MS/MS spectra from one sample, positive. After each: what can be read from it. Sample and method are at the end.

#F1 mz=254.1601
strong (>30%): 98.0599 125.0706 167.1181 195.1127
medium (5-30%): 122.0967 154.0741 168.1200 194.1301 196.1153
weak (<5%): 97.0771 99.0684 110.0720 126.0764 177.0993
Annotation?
Tentatively Verpacamide A, NC(N)=NCCCC1NC(=O)C2CCCN2C1=O or a related isomer (C11H19N5O2, [M+H]+). Class: Carboxylic acids and derivatives. Retention 0.4 min.
Peaks:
m/z 97.0771 C5H9N2+
m/z 98.0599 C5H8NO+
m/z 110.0720 C5H8N3+
m/z 122.0967 C8H12N+
m/z 125.0706 C6H9N2O+
m/z 167.1181 C9H15N2O+ (C2H5N3O lost)
m/z 194.1301 C10H16N3O+ (CH4N2O lost)
m/z 195.1127 C10H15N2O2+ (CH5N3 lost)
Chance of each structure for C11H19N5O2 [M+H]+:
0.67 Verpacamide A, NC(N)=NCCCC1NC(=O)C2CCCN2C1=O
0.33 not listed

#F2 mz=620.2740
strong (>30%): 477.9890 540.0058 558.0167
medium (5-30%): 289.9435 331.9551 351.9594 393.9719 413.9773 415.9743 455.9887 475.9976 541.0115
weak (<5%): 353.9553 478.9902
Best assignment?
Best ion formula, uncertain: C25H42N5O13+. This scan alone may not settle the call. Some main peaks are unassigned, so the spectrum may be mixed. Retention 0.8 min.

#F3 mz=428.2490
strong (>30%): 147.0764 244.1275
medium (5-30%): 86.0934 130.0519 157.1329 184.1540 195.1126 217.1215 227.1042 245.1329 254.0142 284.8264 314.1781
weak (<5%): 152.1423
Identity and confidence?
Likely formula C19H33N5O6 ([M+H]+, ion C19H34N5O6+). This scan alone may not settle the call. Retention 1.3 min.
Peaks:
m/z 147.0764 C5H11N2O3+
m/z 152.1423 C10H18N+
m/z 157.1329 C8H17N2O+
m/z 184.1540 C8H18N5+
m/z 195.1126 C10H15N2O2+
m/z 217.1215 C14H17O2+
Chance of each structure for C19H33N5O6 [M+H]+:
0.12 CCC(C)C(NC(=O)C(C)N)C(=O)N1CCCC1C(=O)NC(CCC(N)=O)C(=O)O (in silico)
0.08 CC(C)CC(NC(=O)C(C)N)C(=O)N1CCCC1C(=O)NC(CCC(N)=O)C(=O)O (in silico)
0.80 not listed

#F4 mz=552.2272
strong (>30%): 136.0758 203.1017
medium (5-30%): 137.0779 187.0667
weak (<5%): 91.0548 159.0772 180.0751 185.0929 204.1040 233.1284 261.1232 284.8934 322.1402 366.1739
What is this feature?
Tentatively CC(NC(=O)C(N)CC(=O)O)C(=O)NC(Cc1ccc(O)cc1)C(=O)N1CCCC1C(=O)NC(CO)C(=O)O or a related isomer (C24H33N5O10, [M+H]+). Class: Polypeptides. Retention 1.4 min.
Peaks:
m/z 136.0758 C8H10NO+
m/z 159.0772 C6H11N2O3+
m/z 185.0929 C8H13N2O3+
m/z 203.1017 C8H15N2O4+
m/z 261.1232 C14H17N2O3+
Chance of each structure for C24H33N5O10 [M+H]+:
0.54 CC(NC(=O)C(N)CC(=O)O)C(=O)NC(Cc1ccc(O)cc1)C(=O)N1CCCC1C(=O)NC(CO)C(=O)O
0.46 not listed

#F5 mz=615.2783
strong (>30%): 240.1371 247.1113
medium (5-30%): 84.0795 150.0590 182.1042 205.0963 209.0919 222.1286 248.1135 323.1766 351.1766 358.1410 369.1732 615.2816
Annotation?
Likely formula C26H42N6O9S ([M+H]+, ion C26H43N6O9S+). This scan alone may not settle the call. Retention 1.5 min.
Peaks:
m/z 84.0795 C5H10N+
m/z 150.0590 C5H12NO2S+
m/z 205.0963 C11H13N2O2+
m/z 209.0919 C10H13N2O3+
m/z 615.2816 precursor

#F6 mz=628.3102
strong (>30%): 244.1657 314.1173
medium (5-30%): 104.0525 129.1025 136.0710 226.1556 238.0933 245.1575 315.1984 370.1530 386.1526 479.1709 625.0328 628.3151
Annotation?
Likely formula C27H45N7O8S ([M+H]+, ion C27H46N7O8S+). This scan alone may not settle the call. Retention 1.9 min.
Peaks:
m/z 104.0525 C4H10NS+
m/z 129.1025 C6H13N2O+
m/z 136.0710 C3H10N3O3+
m/z 226.1556 C11H20N3O2+
m/z 244.1657 C11H22N3O3+
m/z 245.1575 C13H25O2S+
m/z 628.3151 precursor
Chance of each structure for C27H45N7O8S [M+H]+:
0.16 CSCCC(NC(=O)C(C)NC(=O)C1CCC(=O)N1)C(=O)NC(C)C(=O)N1CCCC1C(=O)NC(CCCCN)C(=O)O (in silico)
0.84 not listed

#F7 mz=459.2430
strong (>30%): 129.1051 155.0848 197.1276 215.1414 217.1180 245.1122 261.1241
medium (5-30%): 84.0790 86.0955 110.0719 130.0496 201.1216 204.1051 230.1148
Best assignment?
Low-mass fragments fit 86.0955 C5H12N+, 84.0790 C5H10N+. Retention 2.0 min.

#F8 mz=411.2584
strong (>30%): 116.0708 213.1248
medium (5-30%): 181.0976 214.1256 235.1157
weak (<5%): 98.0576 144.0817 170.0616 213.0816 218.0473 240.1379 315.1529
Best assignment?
[M+H]+ of C20H34N4O5; probably CC(C)C(N)C(=O)NC(C(=O)N1CCCC1C(=O)N1CCCC1C(=O)O)C(C)C or a near isomer. Retention 2.1 min.
Peaks:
m/z 116.0708 C5H10NO2+
m/z 144.0817 C10H10N+
m/z 170.0616 C11H8NO+
m/z 181.0976 C9H13N2O2+
Chance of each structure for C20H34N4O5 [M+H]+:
0.75 CC(C)C(N)C(=O)NC(C(=O)N1CCCC1C(=O)N1CCCC1C(=O)O)C(C)C
0.25 not listed

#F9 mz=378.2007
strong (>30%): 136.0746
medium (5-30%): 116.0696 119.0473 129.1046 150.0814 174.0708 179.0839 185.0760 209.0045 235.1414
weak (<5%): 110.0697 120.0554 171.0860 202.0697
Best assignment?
[M+H]+ of C19H27N3O5; probably Tyr-Val-Pro, CC(C)C(NC(=O)C(N)Cc1ccc(O)cc1)C(=O)N1CCCC1C(=O)O or a near isomer. Class: Carboxylic acids and derivatives. Retention 2.1 min.
Peaks:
m/z 110.0697 C5H8N3+
m/z 116.0696 C5H10NO2+
m/z 120.0554 C6H6N3+
m/z 136.0746 C8H10NO+
m/z 179.0839 C14H11+
m/z 202.0697 C8H12NO5+
Chance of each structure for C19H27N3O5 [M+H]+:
0.73 Tyr-Val-Pro, CC(C)C(NC(=O)C(N)Cc1ccc(O)cc1)C(=O)N1CCCC1C(=O)O
0.27 not listed

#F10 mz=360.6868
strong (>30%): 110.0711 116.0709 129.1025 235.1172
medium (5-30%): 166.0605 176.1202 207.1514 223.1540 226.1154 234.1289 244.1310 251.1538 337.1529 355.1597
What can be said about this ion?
Low-mass fragments fit 116.0709 C5H10NO2+. Retention 2.2 min.

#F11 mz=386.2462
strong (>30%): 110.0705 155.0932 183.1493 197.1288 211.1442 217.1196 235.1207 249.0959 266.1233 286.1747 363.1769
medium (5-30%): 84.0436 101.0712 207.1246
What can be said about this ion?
Low-mass fragments fit 101.0712 C4H9N2O+. Retention 2.4 min.

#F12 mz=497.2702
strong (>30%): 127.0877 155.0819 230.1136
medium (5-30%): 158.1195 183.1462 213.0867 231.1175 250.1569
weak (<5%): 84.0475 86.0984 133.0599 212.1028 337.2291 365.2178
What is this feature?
Tentatively CCC(C)C(NC(=O)C1CCCN1C(=O)CN)C(=O)N1CCCC1C(=O)NC(CC(N)=O)C(=O)O or a related isomer (C22H36N6O7, [M+H]+). Class: Polypeptides. Retention 2.4 min.
Peaks:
m/z 127.0877 C6H11N2O+
m/z 133.0599 C4H9N2O3+
m/z 155.0819 C7H11N2O2+
m/z 212.1028 C9H14N3O3+
m/z 230.1136 C9H16N3O4+
m/z 337.2291 C15H33N2O6+
Chance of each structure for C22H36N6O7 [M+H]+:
0.30 CCC(C)C(NC(=O)C1CCCN1C(=O)CN)C(=O)N1CCCC1C(=O)NC(CC(N)=O)C(=O)O
0.10 CC(C)CC(NC(=O)C1CCCN1C(=O)CN)C(=O)N1CCCC1C(=O)NC(CC(N)=O)C(=O)O (in silico)
0.60 not listed

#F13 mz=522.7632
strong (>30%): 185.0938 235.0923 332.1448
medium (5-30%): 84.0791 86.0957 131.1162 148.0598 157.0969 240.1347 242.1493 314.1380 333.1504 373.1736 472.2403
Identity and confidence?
Low-mass fragments fit 86.0957 C5H12N+, 84.0791 C5H10N+. Retention 2.5 min.

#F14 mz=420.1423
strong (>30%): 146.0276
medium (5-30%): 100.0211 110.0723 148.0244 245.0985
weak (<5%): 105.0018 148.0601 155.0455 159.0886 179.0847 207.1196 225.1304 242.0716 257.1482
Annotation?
Likely formula C16H25N3O8S ([M+H]+, ion C16H26N3O8S+). Retention 2.5 min.
Peaks:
m/z 100.0211 C4H6NS+
m/z 105.0018 C3H5O2S+
m/z 110.0723 C5H8N3+
m/z 146.0276 C5H8NO2S+
m/z 148.0244 C4H6NO5+
m/z 207.1196 C13H19S+
m/z 257.1482 C12H21N2O4+

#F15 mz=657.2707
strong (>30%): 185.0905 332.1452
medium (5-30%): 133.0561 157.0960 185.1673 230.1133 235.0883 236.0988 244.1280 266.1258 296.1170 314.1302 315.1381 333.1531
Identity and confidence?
Likely formula C27H40N6O13 ([M+H]+, ion C27H41N6O13+). Retention 2.5 min.
Peaks:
m/z 157.0960 C7H13N2O2+
m/z 230.1133 C9H16N3O4+
m/z 235.0883 C15H11N2O+
m/z 236.0988 C6H14N5O5+
m/z 244.1280 C10H18N3O4+
Chance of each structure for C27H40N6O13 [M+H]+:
0.22 CC(C)C(NC(=O)C(CC(=O)O)NC(=O)C1CCC(=O)N1)C(=O)N1CCCC1C(=O)NC(CO)C(=O)NC(CCC(=O)O)C(=O)O (in silico)
0.78 not listed

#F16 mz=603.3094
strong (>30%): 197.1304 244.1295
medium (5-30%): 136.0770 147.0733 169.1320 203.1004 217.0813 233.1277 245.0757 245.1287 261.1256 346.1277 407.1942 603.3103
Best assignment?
[M+H]+ of C29H42N6O8; probably CC(C)C(N)C(=O)N1CCCC1C(=O)NC(Cc1ccc(O)cc1)C(=O)N1CCCC1C(=O)NC(CCC(N)=O)C(=O)O or a near isomer. Retention 2.5 min.
Peaks:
m/z 136.0770 C8H10NO+
m/z 233.1277 C13H17N2O2+
m/z 244.1295 C10H18N3O4+
m/z 245.1287 C14H17N2O2+
m/z 603.3103 precursor
Chance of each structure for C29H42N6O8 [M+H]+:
0.73 CC(C)C(N)C(=O)N1CCCC1C(=O)NC(Cc1ccc(O)cc1)C(=O)N1CCCC1C(=O)NC(CCC(N)=O)C(=O)O
0.27 not listed

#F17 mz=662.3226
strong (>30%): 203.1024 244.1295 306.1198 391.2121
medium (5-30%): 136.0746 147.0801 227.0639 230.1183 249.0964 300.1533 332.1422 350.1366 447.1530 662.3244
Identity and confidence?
Likely formula C29H43N9O9 ([M+H]+, ion C29H44N9O9+). Class: Polypeptides. This scan alone may not settle the call. Retention 2.6 min.
Peaks:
m/z 136.0746 C8H10NO+
m/z 147.0801 C10H11O+
m/z 662.3244 precursor
Chance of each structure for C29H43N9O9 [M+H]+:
0.09 CC(C)CC(NC(=O)CNC(=O)C(Cc1cnc[nH]1)NC(=O)C1CCC(=O)N1)C(=O)N1CCCC1C(=O)NC(CCC(N)=O)C(=O)O (in silico)
0.07 CCC(C)C(NC(=O)CNC(=O)C(Cc1cnc[nH]1)NC(=O)C1CCC(=O)N1)C(=O)N1CCCC1C(=O)NC(CCC(N)=O)C(=O)O (in silico)
0.84 not listed

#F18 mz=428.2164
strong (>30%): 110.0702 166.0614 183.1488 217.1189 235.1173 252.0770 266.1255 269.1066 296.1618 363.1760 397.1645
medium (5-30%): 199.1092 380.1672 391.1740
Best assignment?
No annotation. Retention 2.6 min.

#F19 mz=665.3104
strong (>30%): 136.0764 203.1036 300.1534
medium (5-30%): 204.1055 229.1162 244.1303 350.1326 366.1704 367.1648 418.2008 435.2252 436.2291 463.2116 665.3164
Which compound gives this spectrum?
Likely formula C30H44N6O11 ([M+H]+, ion C30H45N6O11+). Retention 2.6 min.
Peaks:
m/z 136.0764 C8H10NO+
m/z 366.1704 C22H24NO4+
m/z 665.3164 precursor

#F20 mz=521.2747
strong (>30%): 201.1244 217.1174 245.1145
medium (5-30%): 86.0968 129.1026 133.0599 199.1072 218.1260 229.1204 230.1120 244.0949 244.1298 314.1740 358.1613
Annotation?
Low-mass fragments fit 86.0968 C5H12N+. Retention 2.6 min.

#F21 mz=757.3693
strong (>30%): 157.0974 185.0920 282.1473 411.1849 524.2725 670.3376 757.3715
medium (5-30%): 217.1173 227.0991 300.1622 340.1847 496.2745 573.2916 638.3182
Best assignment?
Likely formula C32H52N8O13 ([M+H]+, ion C32H53N8O13+). This scan alone may not settle the call. Retention 2.7 min.
Peaks:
m/z 157.0974 C7H13N2O2+
m/z 185.0920 C8H13N2O3+
m/z 670.3376 C29H48N7O11+ (C3H5NO2 lost)
m/z 757.3715 precursor

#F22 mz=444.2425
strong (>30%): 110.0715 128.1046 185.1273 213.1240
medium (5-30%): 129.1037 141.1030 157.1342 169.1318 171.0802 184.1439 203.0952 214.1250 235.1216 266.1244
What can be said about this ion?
Low-mass fragments fit 129.1037 C6H13N2O+. Retention 2.7 min.

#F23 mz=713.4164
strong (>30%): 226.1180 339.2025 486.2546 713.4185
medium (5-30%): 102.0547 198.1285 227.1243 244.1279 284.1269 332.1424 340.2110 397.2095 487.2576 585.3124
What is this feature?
Best ion formula, uncertain: C32H57N8O10+. Class: Carboxylic acids and derivatives. This scan alone may not settle the call. Retention 2.7 min.
Peaks:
m/z 102.0547 C4H8NO2+
m/z 226.1180 C10H16N3O3+
m/z 585.3124 C27H45N4O10+
m/z 713.4185 precursor

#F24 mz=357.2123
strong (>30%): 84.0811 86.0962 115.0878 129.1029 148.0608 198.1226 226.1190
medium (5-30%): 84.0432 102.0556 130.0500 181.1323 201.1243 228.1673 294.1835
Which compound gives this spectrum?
Likely formula C16H28N4O5 ([M+H]+, ion C16H29N4O5+). Retention 2.7 min.
Peaks:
m/z 84.0432 C4H6NO+
m/z 84.0811 C5H10N+
m/z 86.0962 C5H12N+
m/z 102.0556 C4H8NO2+
m/z 115.0878 C5H11N2O+
m/z 129.1029 C6H13N2O+
m/z 130.0500 C5H8NO3+
m/z 148.0608 C5H10NO4+
m/z 181.1323 C10H17N2O+
m/z 198.1226 C9H16N3O2+
m/z 201.1243 C9H17N2O3+
m/z 226.1190 C10H16N3O3+
m/z 294.1835 C15H24N3O3+ (CH5NO2 lost)

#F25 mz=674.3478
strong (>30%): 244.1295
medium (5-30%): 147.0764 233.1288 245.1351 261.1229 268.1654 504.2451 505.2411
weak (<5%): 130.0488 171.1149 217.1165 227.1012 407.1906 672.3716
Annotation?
Tentatively CC(N)C(=O)NC(C(=O)N1CCCC1C(=O)NC(Cc1ccc(O)cc1)C(=O)N1CCCC1C(=O)NC(CCC(N)=O)C(=O)O)C(C)C or a related isomer (C32H47N7O9, [M+H]+). Retention 2.7 min.
Peaks:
m/z 147.0764 C5H11N2O3+
m/z 233.1288 C13H17N2O2+
m/z 261.1229 C14H17N2O3+
m/z 268.1654 C13H22N3O3+
Chance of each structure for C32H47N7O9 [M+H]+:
0.50 CC(N)C(=O)NC(C(=O)N1CCCC1C(=O)NC(Cc1ccc(O)cc1)C(=O)N1CCCC1C(=O)NC(CCC(N)=O)C(=O)O)C(C)C
0.50 not listed

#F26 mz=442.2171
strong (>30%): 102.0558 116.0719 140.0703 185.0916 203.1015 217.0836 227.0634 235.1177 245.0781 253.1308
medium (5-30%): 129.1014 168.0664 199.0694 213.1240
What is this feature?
Low-mass fragments fit 116.0719 C5H10NO2+, 102.0558 C4H8NO2+. Retention 2.7 min.

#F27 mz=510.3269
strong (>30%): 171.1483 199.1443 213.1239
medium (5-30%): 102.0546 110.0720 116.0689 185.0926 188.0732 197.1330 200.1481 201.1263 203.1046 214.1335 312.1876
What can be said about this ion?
[M+H]+ of C25H43N5O6; probably CC(C)C(N)C(=O)NC(C(=O)NC(C(=O)N1CCCC1C(=O)N1CCCC1C(=O)O)C(C)C)C(C)C or a near isomer. Class: Polypeptides. This scan alone may not settle the call. Retention 2.7 min.
Peaks:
m/z 102.0546 C4H8NO2+
m/z 110.0720 C5H8N3+
m/z 171.1483 C9H19N2O+
m/z 185.0926 C8H13N2O3+
m/z 197.1330 C15H17+
m/z 199.1443 C10H19N2O2+
m/z 201.1263 C14H17O+
m/z 213.1239 C10H17N2O3+
m/z 214.1335 C13H16N3+
m/z 312.1876 C10H26N5O6+
Chance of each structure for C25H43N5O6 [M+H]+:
0.73 CC(C)C(N)C(=O)NC(C(=O)NC(C(=O)N1CCCC1C(=O)N1CCCC1C(=O)O)C(C)C)C(C)C
0.27 not listed

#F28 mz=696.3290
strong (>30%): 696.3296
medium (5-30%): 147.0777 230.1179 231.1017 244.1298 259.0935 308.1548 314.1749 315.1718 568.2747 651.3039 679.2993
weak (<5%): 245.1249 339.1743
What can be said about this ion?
Likely formula C32H47N7O9 ([M+Na]+, ion C32H47N7NaO9+). This ion alone may not settle the call. Retention 2.7 min.
Peaks:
m/z 679.2993 C32H44N6NaO9+ (NH3 lost)
m/z 696.3296 precursor

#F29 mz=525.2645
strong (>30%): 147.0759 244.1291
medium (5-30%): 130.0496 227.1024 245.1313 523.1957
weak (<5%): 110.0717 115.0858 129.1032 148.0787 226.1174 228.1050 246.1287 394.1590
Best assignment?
Likely formula C23H36N6O8 ([M+H]+, ion C23H37N6O8+). Retention 2.8 min.
Peaks:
m/z 130.0496 C5H8NO3+
m/z 147.0759 C5H11N2O3+
m/z 244.1291 C10H18N3O4+
m/z 246.1287 C18H16N+
m/z 394.1590 C18H24N3O7+
Chance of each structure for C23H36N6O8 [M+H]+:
0.06 CC(C)CC(NC(=O)CNC(=O)C1CCC(=O)N1)C(=O)N1CCCC1C(=O)NC(CCC(N)=O)C(=O)O (in silico)
0.04 CCC(C)C(NC(=O)CNC(=O)C1CCC(=O)N1)C(=O)N1CCCC1C(=O)NC(CCC(N)=O)C(=O)O (in silico)
0.90 not listed

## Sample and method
Instrument: maXis
Run details: treatment: Phenalanocholic acid; setting: bioreactor; time: 6 h
Data set: Bile Acid Bioreactor Samples
